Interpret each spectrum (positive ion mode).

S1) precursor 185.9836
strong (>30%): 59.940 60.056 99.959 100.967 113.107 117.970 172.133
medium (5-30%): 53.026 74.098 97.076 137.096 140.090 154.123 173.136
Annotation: No annotation.

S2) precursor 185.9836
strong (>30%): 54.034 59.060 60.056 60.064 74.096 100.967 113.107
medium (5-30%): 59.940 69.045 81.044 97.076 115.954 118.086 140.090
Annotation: Unknown.

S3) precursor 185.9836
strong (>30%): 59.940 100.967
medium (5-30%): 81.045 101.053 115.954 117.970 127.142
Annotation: Likely inorganic or metal-containing ion.

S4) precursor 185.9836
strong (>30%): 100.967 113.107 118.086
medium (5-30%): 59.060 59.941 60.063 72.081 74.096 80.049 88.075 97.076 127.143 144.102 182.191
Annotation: Not annotated.

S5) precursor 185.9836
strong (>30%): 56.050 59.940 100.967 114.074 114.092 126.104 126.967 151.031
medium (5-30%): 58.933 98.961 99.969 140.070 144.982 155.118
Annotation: Unknown.

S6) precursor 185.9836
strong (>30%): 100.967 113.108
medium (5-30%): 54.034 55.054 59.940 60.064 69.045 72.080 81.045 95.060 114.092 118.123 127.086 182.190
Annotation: Not annotated.

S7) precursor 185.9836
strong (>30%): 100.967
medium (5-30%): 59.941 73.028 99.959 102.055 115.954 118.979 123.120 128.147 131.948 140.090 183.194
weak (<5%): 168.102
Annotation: Likely inorganic or metal-containing ion.

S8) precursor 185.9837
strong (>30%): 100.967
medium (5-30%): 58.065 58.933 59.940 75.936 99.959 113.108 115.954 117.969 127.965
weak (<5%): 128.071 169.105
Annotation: Likely inorganic or metal-containing ion.

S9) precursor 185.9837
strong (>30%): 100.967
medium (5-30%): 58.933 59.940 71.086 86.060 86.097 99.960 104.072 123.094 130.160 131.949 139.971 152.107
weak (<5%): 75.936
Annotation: No annotation.

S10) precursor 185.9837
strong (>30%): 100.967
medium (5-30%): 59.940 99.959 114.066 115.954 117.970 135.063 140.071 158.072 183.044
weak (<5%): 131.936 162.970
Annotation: Likely inorganic or metal-containing ion.

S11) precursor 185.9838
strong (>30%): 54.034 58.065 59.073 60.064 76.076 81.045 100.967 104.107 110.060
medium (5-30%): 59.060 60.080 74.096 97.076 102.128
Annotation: No confident match or formula.

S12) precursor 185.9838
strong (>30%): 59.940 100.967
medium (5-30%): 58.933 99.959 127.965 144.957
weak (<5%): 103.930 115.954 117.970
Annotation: Likely inorganic or metal-containing ion.

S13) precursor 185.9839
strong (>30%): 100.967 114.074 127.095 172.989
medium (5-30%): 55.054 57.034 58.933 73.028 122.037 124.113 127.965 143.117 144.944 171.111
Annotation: Unknown.

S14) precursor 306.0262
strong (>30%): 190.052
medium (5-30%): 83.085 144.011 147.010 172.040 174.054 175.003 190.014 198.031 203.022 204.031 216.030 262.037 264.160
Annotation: Small ions: 83.085 C6H11+. Ranked ion formulas (unconfirmed): C8H13NNaO8S+ 0.08.

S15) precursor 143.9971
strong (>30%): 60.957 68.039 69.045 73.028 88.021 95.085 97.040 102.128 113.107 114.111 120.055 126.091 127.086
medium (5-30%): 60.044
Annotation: No confident match or formula.
